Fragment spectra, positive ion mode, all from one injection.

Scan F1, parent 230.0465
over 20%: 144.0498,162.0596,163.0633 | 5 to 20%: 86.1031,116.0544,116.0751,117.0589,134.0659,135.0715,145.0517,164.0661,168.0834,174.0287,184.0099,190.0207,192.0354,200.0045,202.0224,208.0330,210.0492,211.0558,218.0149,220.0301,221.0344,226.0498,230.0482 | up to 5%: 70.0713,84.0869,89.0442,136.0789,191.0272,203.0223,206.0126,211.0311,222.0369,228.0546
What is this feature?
Ion C7H13NNaO4S+, likely [M+Na]+ of C7H13NO4S; structure open. Class: Carboxylic acids and derivatives. This ion alone may not settle the call. (p = 0.78). It comes off at 2.7 min.

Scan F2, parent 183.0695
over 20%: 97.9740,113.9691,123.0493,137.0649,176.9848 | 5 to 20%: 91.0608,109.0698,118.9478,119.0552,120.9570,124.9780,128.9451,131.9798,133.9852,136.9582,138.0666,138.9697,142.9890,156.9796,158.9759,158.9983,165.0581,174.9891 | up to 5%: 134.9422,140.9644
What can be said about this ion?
Losses from the precursor: CH2O2 to 137.0649, C2H4O2 to 123.0493. It comes off at 2.3 min.

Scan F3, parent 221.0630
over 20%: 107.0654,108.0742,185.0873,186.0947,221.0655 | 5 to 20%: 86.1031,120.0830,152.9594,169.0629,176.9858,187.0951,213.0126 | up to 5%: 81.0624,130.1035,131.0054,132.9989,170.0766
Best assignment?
Ion formula probably C9H15Cl2N2+. This scan alone may not settle the call. Some main peaks are unassigned, so the spectrum may be mixed. It comes off at 2.0 min.

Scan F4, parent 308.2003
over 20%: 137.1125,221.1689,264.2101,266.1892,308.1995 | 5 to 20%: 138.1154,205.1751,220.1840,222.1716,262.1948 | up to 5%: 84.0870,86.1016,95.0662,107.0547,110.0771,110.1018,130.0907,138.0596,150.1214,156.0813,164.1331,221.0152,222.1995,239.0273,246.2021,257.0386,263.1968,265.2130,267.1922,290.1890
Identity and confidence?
Ion formula probably C16H26N3O3+. This scan alone may not settle the call. It comes off at 2.5 min.

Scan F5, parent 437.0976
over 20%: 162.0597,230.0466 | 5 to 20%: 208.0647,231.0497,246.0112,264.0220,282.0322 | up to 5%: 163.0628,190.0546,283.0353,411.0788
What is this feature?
Ion formula probably C20H18N2NaO8+. (p = 0.87). It comes off at 2.7 min.

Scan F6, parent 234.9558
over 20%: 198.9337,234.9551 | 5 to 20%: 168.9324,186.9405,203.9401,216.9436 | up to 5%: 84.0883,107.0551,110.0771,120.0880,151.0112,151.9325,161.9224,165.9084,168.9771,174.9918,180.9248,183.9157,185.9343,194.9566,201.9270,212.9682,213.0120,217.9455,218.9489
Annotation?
Reads as inorganic or metal-containing ion. (p = 0.80). It comes off at 2.0 min.

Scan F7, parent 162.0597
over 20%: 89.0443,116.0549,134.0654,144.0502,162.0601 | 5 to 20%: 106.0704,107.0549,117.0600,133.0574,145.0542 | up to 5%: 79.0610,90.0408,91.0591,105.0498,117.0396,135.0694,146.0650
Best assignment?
Ion C6H12NO2S+, likely [M+H]+ of C6H11NO2S; structure open. This scan alone may not settle the call. (p = 0.78). It comes off at 2.7 min.

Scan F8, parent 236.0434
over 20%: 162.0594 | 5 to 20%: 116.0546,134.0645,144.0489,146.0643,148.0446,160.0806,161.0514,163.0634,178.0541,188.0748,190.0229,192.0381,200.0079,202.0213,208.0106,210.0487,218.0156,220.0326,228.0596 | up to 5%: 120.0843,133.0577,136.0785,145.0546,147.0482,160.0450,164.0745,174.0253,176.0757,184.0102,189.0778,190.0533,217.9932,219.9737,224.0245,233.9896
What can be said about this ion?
Ranked ion formulas (unconfirmed): C8H14NO3S2+ (61% of fragment height). It comes off at 2.7 min.

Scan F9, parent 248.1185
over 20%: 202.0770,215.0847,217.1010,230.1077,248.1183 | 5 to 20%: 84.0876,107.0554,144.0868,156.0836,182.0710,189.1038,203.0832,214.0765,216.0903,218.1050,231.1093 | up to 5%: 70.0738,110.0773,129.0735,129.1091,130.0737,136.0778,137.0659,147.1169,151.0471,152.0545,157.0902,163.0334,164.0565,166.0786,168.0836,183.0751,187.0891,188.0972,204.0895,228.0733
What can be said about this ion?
Losses from the precursor: H2O to 230.1077, C2H6O to 202.0770. It comes off at 2.5 min.

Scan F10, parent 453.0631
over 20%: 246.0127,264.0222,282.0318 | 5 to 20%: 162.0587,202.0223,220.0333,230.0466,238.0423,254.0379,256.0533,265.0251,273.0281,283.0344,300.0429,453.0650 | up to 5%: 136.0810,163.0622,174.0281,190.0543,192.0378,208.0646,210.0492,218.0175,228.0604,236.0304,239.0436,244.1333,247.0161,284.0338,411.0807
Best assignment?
Ranked ion formulas (unconfirmed): C18H17N2O10S+ (100% of fragment height). It comes off at 2.7 min.

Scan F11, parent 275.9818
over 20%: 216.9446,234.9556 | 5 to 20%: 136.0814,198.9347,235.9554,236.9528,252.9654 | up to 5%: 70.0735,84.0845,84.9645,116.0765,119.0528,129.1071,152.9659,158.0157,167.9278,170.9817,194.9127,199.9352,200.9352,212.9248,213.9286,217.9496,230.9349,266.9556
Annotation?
Reads as inorganic or metal-containing ion. (p = 0.80). It comes off at 2.0 min.

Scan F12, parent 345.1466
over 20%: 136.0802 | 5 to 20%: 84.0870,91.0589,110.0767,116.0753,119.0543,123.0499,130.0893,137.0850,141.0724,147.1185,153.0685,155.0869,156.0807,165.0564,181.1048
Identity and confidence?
Composition C18H21N2O5+; not identified further. This scan alone may not settle the call. Some main peaks are unassigned, so the spectrum may be mixed. It comes off at 2.5 min.

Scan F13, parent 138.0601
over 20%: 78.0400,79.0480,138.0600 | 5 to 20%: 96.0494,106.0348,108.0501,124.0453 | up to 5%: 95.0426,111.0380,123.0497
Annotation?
Losses from the precursor: CH2O to 108.0501, CH4O to 106.0348, C2H2O to 96.0494. It comes off at 2.3 min.

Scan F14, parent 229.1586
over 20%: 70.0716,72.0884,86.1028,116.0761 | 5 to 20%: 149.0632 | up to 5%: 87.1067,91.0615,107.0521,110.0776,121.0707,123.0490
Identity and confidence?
Ion formula probably C16H21O+. Possibly formed in the source. Some main peaks are unassigned, so the spectrum may be mixed. It comes off at 2.5 min.

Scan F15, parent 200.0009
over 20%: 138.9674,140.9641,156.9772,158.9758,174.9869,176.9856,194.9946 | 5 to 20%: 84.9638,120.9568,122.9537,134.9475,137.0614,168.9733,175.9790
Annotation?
Reads as inorganic or metal-containing ion. (p = 0.80). It comes off at 2.2 min.

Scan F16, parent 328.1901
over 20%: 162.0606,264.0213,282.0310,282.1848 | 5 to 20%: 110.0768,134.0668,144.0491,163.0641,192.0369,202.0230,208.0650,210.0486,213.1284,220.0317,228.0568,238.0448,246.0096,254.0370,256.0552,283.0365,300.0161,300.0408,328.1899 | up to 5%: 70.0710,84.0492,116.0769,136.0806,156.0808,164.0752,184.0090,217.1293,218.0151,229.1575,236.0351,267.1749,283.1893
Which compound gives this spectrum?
Composition C15H26N3O5+; not identified further. This scan alone may not settle the call. Some main peaks are unassigned, so the spectrum may be mixed. It comes off at 2.6 min.

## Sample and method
Sample origin: Mus musculus
Mass spectrometer: impact
Treatment: Trypanosoma cruzi infection (CL+Luc)
Health: Chagas disease (infected)
Method: LC-MS C18 positive ESI, maXis Impact
Infection phase: post
Material: feces
Time: day 21 post-infection
Extract: 50% methanol
Latitude and longitude as deposited: 32.84 N, 117.26 W
